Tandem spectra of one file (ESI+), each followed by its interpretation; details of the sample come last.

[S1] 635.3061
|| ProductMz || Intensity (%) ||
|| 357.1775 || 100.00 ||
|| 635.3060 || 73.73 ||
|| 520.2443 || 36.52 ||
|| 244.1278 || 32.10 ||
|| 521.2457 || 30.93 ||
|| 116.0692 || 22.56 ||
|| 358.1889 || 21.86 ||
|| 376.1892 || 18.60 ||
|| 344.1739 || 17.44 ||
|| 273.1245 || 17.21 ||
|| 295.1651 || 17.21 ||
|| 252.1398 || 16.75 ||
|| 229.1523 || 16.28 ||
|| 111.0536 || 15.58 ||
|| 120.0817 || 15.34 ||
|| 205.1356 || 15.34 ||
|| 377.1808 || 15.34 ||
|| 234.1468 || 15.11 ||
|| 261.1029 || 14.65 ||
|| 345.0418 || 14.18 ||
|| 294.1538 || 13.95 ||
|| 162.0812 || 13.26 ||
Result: By mass alone: 116.0692 C5H10NO2+. Formula: undetermined. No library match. RT = 4.6 min

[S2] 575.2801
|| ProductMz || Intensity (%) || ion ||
|| 575.2802 || 100.00 || C27H39N6O8+ (precursor) ||
|| 428.2116 || 26.78 ||  ||
|| 217.1310 || 21.08 ||  ||
|| 331.1584 || 20.84 ||  ||
|| 245.1259 || 18.77 ||  ||
|| 573.3134 || 13.67 ||  ||
|| 175.0883 || 11.00 || C10H11N2O+ ||
|| 226.1138 || 8.85 || C5H16N5O5+ ||
|| 429.2155 || 6.49 ||  ||
|| 203.0832 || 6.45 ||  ||
|| 216.0981 || 5.62 || C8H14N3O4+ ||
|| 247.1269 || 4.67 || C10H19N2O5+ ||
|| 376.1675 || 4.58 ||  ||
|| 218.1330 || 4.53 ||  ||
|| 332.1276 || 4.53 ||  ||
|| 447.1485 || 4.31 || C20H23N4O8+ (C7H16N2 lost) ||
|| 217.0847 || 4.24 ||  ||
|| 234.1062 || 3.65 || C8H16N3O5+ ||
|| 198.1212 || 3.63 ||  ||
|| 246.1283 || 3.61 ||  ||
|| 120.0795 || 3.44 || C8H10N+ ||
|| 195.1125 || 3.00 || C10H15N2O2+ ||
Result: Tentatively NC(=O)CCC(NC(=O)C1CCCN1C(=O)C1CCCN1C(=O)C(N)Cc1ccccc1)C(=O)NC(CO)C(=O)O or a related isomer (C27H38N6O8, [M+H]+). (p = 0.51). RT = 2.3 min.
Structure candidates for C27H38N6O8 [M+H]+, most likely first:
NC(=O)CCC(NC(=O)C1CCCN1C(=O)C1CCCN1C(=O)C(N)Cc1ccccc1)C(=O)NC(CO)C(=O)O: 35%
CC(NC(=O)CNC(=O)C1CCCN1C(=O)C1CCCN1C(=O)C(N)Cc1ccccc1)C(=O)NC(CO)C(=O)O (in silico): 5%
none of these: 60%

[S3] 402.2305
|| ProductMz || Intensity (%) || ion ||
|| 402.2340 || 100.00 || C17H32N5O6+ (precursor) ||
|| 270.1803 || 31.64 || C13H24N3O3+ (C4H8N2O3 lost) ||
|| 232.1262 || 26.59 || C9H18N3O4+ (C8H14N2O2 lost) ||
|| 133.0602 || 21.85 || C4H9N2O3+ ||
|| 171.1107 || 19.85 ||  ||
|| 400.2330 || 16.99 ||  ||
|| 289.1444 || 15.37 ||  ||
|| 231.1113 || 14.39 ||  ||
|| 400.2117 || 13.49 ||  ||
|| 229.1199 || 9.66 ||  ||
|| 230.1100 || 9.66 ||  ||
|| 358.1969 || 9.66 || C16H28N3O6+ (CH4N2 lost) ||
|| 129.1028 || 9.53 || C6H13N2O+ ||
|| 187.1055 || 9.08 ||  ||
|| 173.0934 || 8.62 || C7H13N2O3+ ||
|| 188.0656 || 8.62 || C6H10N3O4+ ||
|| 203.0900 || 8.04 ||  ||
|| 271.1718 || 7.53 ||  ||
|| 191.0980 || 7.01 ||  ||
|| 286.1401 || 6.62 || C12H20N3O5+ (C5H12N2O lost) ||
|| 258.1475 || 6.55 ||  ||
|| 225.1531 || 5.97 || C7H21N4O4+ (C10H11NO2 lost) ||
Result: Tentative composition C17H32N5O6+. A better scan would help confirm this. (p = 0.64). RT = 1.3 min

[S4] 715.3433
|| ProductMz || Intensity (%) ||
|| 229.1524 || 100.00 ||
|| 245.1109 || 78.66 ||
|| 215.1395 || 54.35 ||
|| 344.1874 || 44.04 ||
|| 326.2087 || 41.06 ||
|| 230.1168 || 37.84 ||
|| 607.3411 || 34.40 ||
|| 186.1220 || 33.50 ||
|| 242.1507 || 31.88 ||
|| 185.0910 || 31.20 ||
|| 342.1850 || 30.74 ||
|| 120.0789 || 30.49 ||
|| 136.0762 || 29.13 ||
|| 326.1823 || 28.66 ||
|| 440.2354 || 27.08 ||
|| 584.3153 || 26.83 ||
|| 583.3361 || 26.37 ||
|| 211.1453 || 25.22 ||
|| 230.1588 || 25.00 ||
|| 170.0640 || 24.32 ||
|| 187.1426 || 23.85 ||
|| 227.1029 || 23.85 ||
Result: Formula: undetermined. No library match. RT = 4.0 min

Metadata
Organism or sample type: Staphylococcus warneri
MS platform: maXis
Preparation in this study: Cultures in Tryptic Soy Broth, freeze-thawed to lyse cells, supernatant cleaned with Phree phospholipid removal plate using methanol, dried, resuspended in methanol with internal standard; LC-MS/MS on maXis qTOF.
Material: bacterial culture supernatant extract
Extract: methanol
Medium: Tryptic Soy Broth
Setting: healthy human skin isolate
Study: Staphylococcus healthy skin isolates
